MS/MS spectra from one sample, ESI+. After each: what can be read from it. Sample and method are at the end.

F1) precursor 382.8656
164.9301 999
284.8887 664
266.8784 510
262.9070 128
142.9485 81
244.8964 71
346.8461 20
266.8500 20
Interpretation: Reads as inorganic or metal-containing ion. (p = 0.80).

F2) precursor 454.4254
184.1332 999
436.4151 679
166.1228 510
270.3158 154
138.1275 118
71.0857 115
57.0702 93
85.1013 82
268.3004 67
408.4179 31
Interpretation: [M+H]+ of C28H55NO3; a weak lead is 10-(octadecylamino)-10-oxodecanoic acid, CCCCCCCCCCCCCCCCCCNC(=O)CCCCCCCCC(=O)O or something close to it. Class: Fatty Acyls. (p = 0.70).
Possible structures for C28H55NO3 [M+H]+ (probability): 10-(octadecylamino)-10-oxodecanoic acid, CCCCCCCCCCCCCCCCCCNC(=O)CCCCCCCCC(=O)O (70%); none of these (30%)
Fragment ions: 436.4151 C28H54NO2+; 270.3158 C18H40N+; 268.3004 C18H38N+; 184.1332 C10H18NO2+; 166.1228 C10H16NO+; 138.1275 C9H16N+; 85.1013 C6H13+; 71.0857 C5H11+; 57.0702 C4H9+

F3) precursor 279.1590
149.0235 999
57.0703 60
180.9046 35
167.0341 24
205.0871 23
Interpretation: Ion C16H23O4+, likely [M+H]+ of C16H22O4; structure open. Class: Benzene and substituted derivatives. (p = 0.77).
Possible structures for C16H22O4 [M+H]+ (probability): Dibutyl phthalate, CCCCOC(=O)c1ccccc1C(=O)OCCCC (48%); Octyl hydrogen phthalate, CCCCCCCCOC(=O)c1ccccc1C(=O)O (9%); Butyl isobutyl phthalate, CCCCOC(=O)c1ccccc1C(=O)OCC(C)C (6%); Diisobutyl phthalate, CC(C)COC(=O)c1ccccc1C(=O)OCC(C)C (6%); none of these (31%)
Fragment ions: 149.0235 C8H5O3+; 57.0703 C4H9+

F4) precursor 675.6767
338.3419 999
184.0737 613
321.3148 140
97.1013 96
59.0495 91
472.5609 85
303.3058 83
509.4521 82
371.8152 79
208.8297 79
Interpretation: The ion at 338.3419 would be the monomer if this is a proton-bound dimer. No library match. Formula: undetermined. Low-mass fragments fit 97.1013 C7H13+, 59.0495 C3H7O+.

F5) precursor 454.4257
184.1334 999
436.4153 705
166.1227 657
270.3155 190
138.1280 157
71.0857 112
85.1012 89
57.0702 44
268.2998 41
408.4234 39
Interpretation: [M+H]+ of C28H55NO3; a weak lead is 10-(octadecylamino)-10-oxodecanoic acid, CCCCCCCCCCCCCCCCCCNC(=O)CCCCCCCCC(=O)O or something close to it. Class: Fatty Acyls. (p = 0.70).
Possible structures for C28H55NO3 [M+H]+ (probability): 10-(octadecylamino)-10-oxodecanoic acid, CCCCCCCCCCCCCCCCCCNC(=O)CCCCCCCCC(=O)O (70%); none of these (30%)
Fragment ions: 436.4153 C28H54NO2+; 270.3155 C18H40N+; 268.2998 C18H38N+; 184.1334 C10H18NO2+; 166.1227 C10H16NO+; 138.1280 C9H16N+; 85.1012 C6H13+; 71.0857 C5H11+; 57.0702 C4H9+

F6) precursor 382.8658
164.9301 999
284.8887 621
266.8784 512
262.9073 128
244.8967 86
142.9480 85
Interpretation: Reads as inorganic or metal-containing ion. (p = 0.80).

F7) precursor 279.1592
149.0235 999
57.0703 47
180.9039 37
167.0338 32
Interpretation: Ion C16H23O4+, likely [M+H]+ of C16H22O4; structure open. Class: Benzene and substituted derivatives. (p = 0.77).
Possible structures for C16H22O4 [M+H]+ (probability): Octyl hydrogen phthalate, CCCCCCCCOC(=O)c1ccccc1C(=O)O (32%); Dibutyl phthalate, CCCCOC(=O)c1ccccc1C(=O)OCCCC (9%); Diisobutyl phthalate, CC(C)COC(=O)c1ccccc1C(=O)OCC(C)C (9%); none of these (50%)
Fragment ions: 149.0235 C8H5O3+; 57.0703 C4H9+

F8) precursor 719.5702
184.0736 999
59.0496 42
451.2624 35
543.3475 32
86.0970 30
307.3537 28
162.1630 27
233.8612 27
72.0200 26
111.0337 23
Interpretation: A weak lead: SM 34:1;O3, C39H79N2O7P, [M+H]+. A better scan would help confirm this. (p = 0.66).
Fragment ions: 184.0736 C5H15NO4P+; 59.0496 C3H7O+

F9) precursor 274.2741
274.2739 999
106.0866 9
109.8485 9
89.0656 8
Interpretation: The ion is C16H36NO2+.

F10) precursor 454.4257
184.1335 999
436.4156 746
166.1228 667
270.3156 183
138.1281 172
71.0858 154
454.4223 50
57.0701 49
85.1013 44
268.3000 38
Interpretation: [M+H]+ of C28H55NO3; a weak lead is 10-(octadecylamino)-10-oxodecanoic acid, CCCCCCCCCCCCCCCCCCNC(=O)CCCCCCCCC(=O)O or something close to it. Class: Fatty Acyls. (p = 0.70).
Possible structures for C28H55NO3 [M+H]+ (probability): 10-(octadecylamino)-10-oxodecanoic acid, CCCCCCCCCCCCCCCCCCNC(=O)CCCCCCCCC(=O)O (70%); none of these (30%)
Fragment ions: 454.4223 C28H56NO3+ (precursor); 436.4156 C28H54NO2+; 270.3156 C18H40N+; 184.1335 C10H18NO2+; 166.1228 C10H16NO+; 138.1281 C9H16N+; 85.1013 C6H13+; 71.0858 C5H11+; 57.0701 C4H9+

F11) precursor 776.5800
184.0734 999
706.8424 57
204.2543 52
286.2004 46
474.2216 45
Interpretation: A weak lead: PC O-34:2;O2, C42H82NO9P, [M+H]+. (p = 0.64).
Fragment ions: 286.2004 C15H28NO4+; 184.0734 C5H15NO4P+

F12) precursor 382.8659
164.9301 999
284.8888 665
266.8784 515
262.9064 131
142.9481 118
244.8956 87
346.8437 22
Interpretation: Reads as inorganic or metal-containing ion. (p = 0.80).

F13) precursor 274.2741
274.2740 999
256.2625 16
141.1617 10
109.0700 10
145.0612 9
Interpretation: Ion formula probably C16H36NO2+. A better scan would help confirm this.

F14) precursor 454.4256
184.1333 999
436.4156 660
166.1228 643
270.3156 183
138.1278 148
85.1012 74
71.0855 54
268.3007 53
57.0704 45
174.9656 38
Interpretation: [M+H]+ of C28H55NO3; a weak lead is 10-(octadecylamino)-10-oxodecanoic acid, CCCCCCCCCCCCCCCCCCNC(=O)CCCCCCCCC(=O)O or something close to it. Class: Fatty Acyls. (p = 0.70).
Possible structures for C28H55NO3 [M+H]+ (probability): 10-(octadecylamino)-10-oxodecanoic acid, CCCCCCCCCCCCCCCCCCNC(=O)CCCCCCCCC(=O)O (70%); none of these (30%)
Fragment ions: 436.4156 C28H54NO2+; 270.3156 C18H40N+; 268.3007 C18H38N+; 184.1333 C10H18NO2+; 166.1228 C10H16NO+; 138.1278 C9H16N+; 85.1012 C6H13+; 71.0855 C5H11+; 57.0704 C4H9+

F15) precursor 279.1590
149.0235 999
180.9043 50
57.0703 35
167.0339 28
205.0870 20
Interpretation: Ion C16H23O4+, likely [M+H]+ of C16H22O4; structure open. Class: Benzene and substituted derivatives. (p = 0.77).
Possible structures for C16H22O4 [M+H]+ (probability): Dibutyl phthalate, CCCCOC(=O)c1ccccc1C(=O)OCCCC (47%); Octyl hydrogen phthalate, CCCCCCCCOC(=O)c1ccccc1C(=O)O (11%); Diisobutyl phthalate, CC(C)COC(=O)c1ccccc1C(=O)OCC(C)C (6%); Butyl isobutyl phthalate, CCCCOC(=O)c1ccccc1C(=O)OCC(C)C (4%); none of these (32%)
Fragment ions: 149.0235 C8H5O3+

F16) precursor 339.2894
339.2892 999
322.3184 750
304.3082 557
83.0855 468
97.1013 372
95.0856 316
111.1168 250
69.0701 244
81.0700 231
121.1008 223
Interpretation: The ion is C21H39O3+. Class: Glycerolipids. (p = 1.00).
Fragment ions: 339.2892 C21H39O3+ (precursor); 121.1008 C9H13+; 111.1168 C8H15+; 97.1013 C7H13+; 95.0856 C7H11+; 83.0855 C6H11+; 81.0700 C6H9+; 69.0701 C5H9+

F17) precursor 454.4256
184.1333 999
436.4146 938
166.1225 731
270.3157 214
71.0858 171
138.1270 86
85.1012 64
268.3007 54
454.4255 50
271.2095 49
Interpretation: [M+H]+ of C28H55NO3; a weak lead is 10-(octadecylamino)-10-oxodecanoic acid, CCCCCCCCCCCCCCCCCCNC(=O)CCCCCCCCC(=O)O or something close to it. Class: Fatty Acyls. (p = 0.70).
Possible structures for C28H55NO3 [M+H]+ (probability): 10-(octadecylamino)-10-oxodecanoic acid, CCCCCCCCCCCCCCCCCCNC(=O)CCCCCCCCC(=O)O (70%); none of these (30%)
Fragment ions: 454.4255 C28H56NO3+ (precursor); 436.4146 C28H54NO2+; 270.3157 C18H40N+; 268.3007 C18H38N+; 184.1333 C10H18NO2+; 166.1225 C10H16NO+; 138.1270 C9H16N+; 85.1012 C6H13+; 71.0858 C5H11+

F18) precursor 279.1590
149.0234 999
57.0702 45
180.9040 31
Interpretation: [M+H]+ of C16H22O4; a weak lead is Dibutyl phthalate, CCCCOC(=O)c1ccccc1C(=O)OCCCC or something close to it. Class: Benzene and substituted derivatives. (p = 0.52).
Possible structures for C16H22O4 [M+H]+ (probability): Dibutyl phthalate, CCCCOC(=O)c1ccccc1C(=O)OCCCC (41%); Octyl hydrogen phthalate, CCCCCCCCOC(=O)c1ccccc1C(=O)O (14%); Butyl isobutyl phthalate, CCCCOC(=O)c1ccccc1C(=O)OCC(C)C (7%); Diisobutyl phthalate, CC(C)COC(=O)c1ccccc1C(=O)OCC(C)C (6%); none of these (32%)
Fragment ions: 149.0234 C8H5O3+; 57.0702 C4H9+

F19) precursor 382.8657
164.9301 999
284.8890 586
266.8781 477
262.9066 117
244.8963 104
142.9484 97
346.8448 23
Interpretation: Reads as inorganic or metal-containing ion. (p = 0.80).

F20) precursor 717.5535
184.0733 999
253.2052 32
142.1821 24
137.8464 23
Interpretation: Ion C39H78N2O7P+, likely [M+H]+ of C39H77N2O7P; structure open. (p = 0.81).
Fragment ions: 184.0733 C5H15NO4P+

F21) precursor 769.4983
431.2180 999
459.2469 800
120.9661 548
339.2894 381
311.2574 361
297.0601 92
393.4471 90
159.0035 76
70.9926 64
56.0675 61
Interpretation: Ion formula probably C40H75NaO10P+. Class: Glycerophospholipids. (p = 0.69).
Fragment ions: 459.2469 C21H41NaO7P+; 393.4471 C28H57+; 339.2894 C21H39O3+

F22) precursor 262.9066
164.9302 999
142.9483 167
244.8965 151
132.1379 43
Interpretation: Reads as inorganic or metal-containing ion. (p = 0.80).

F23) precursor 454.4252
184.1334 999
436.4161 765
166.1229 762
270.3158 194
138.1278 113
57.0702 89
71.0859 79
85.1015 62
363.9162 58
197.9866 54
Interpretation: [M+H]+ of C28H55NO3; a weak lead is 10-(octadecylamino)-10-oxodecanoic acid, CCCCCCCCCCCCCCCCCCNC(=O)CCCCCCCCC(=O)O or something close to it. Class: Fatty Acyls. (p = 0.70).
Possible structures for C28H55NO3 [M+H]+ (probability): 10-(octadecylamino)-10-oxodecanoic acid, CCCCCCCCCCCCCCCCCCNC(=O)CCCCCCCCC(=O)O (70%); none of these (30%)
Fragment ions: 436.4161 C28H54NO2+; 270.3158 C18H40N+; 184.1334 C10H18NO2+; 166.1229 C10H16NO+; 138.1278 C9H16N+; 85.1015 C6H13+; 71.0859 C5H11+; 57.0702 C4H9+

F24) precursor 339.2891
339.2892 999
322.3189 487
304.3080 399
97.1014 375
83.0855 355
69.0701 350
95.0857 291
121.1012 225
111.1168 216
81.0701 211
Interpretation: The ion is C21H39O3+. Class: Glycerolipids. (p = 1.00).
Fragment ions: 339.2892 C21H39O3+ (precursor); 121.1012 C9H13+; 111.1168 C8H15+; 97.1014 C7H13+; 95.0857 C7H11+; 83.0855 C6H11+; 81.0701 C6H9+; 69.0701 C5H9+

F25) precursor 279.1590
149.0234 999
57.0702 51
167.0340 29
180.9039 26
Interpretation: Ion C16H23O4+, likely [M+H]+ of C16H22O4; structure open. Class: Benzene and substituted derivatives. (p = 0.77).
Possible structures for C16H22O4 [M+H]+ (probability): Dibutyl phthalate, CCCCOC(=O)c1ccccc1C(=O)OCCCC (41%); Octyl hydrogen phthalate, CCCCCCCCOC(=O)c1ccccc1C(=O)O (12%); Diisobutyl phthalate, CC(C)COC(=O)c1ccccc1C(=O)OCC(C)C (6%); Butyl isobutyl phthalate, CCCCOC(=O)c1ccccc1C(=O)OCC(C)C (5%); none of these (36%)
Fragment ions: 149.0234 C8H5O3+; 57.0702 C4H9+

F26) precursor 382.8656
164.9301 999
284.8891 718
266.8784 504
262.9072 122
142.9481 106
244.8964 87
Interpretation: Reads as inorganic or metal-containing ion. (p = 0.80).

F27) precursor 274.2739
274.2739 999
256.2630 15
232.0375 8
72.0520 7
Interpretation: Ion formula probably C16H36NO2+.

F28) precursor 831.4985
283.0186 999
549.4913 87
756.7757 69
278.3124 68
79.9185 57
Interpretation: Ion C41H77NaO13P+, likely [M+Na]+ of C41H77O13P; structure open. Class: Glycerophospholipids. (p = 0.81).
Fragment ions: 283.0186 C6H13NaO9P+

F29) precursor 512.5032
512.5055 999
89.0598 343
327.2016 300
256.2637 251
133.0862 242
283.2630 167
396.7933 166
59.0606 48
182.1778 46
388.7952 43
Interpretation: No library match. Formula: undetermined. Low-mass fragments fit 133.0862 C6H13O3+, 89.0598 C4H9O2+, 59.0606 C2H7N2+. Often a marker: 133.0862 (polyethylene glycol unit), 89.0598 (polyethylene glycol unit); isomers are possible.

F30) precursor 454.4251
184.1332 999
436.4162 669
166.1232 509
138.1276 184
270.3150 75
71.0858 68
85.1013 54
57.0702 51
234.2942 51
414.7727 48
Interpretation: [M+H]+ of C28H55NO3; a weak lead is 10-(octadecylamino)-10-oxodecanoic acid, CCCCCCCCCCCCCCCCCCNC(=O)CCCCCCCCC(=O)O or something close to it. Class: Fatty Acyls. (p = 0.70).
Possible structures for C28H55NO3 [M+H]+ (probability): 10-(octadecylamino)-10-oxodecanoic acid, CCCCCCCCCCCCCCCCCCNC(=O)CCCCCCCCC(=O)O (70%); none of these (30%)
Fragment ions: 436.4162 C28H54NO2+; 270.3150 C18H40N+; 184.1332 C10H18NO2+; 166.1232 C10H16NO+; 138.1276 C9H16N+; 85.1013 C6H13+; 71.0858 C5H11+; 57.0702 C4H9+

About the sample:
Organism or sample type: Homo sapiens
Instrument: Thermo Q Exactive Orbitrap
Run details: extract: butanol-methanol (1:1); method: positive polarity, reversed-phase C18; strain: LNCaP AI; material: LNCaP AI cells; chromatography: Reversed phase; Acquity CSH C18 (100 x 2.1mm, 1.7um)
Project: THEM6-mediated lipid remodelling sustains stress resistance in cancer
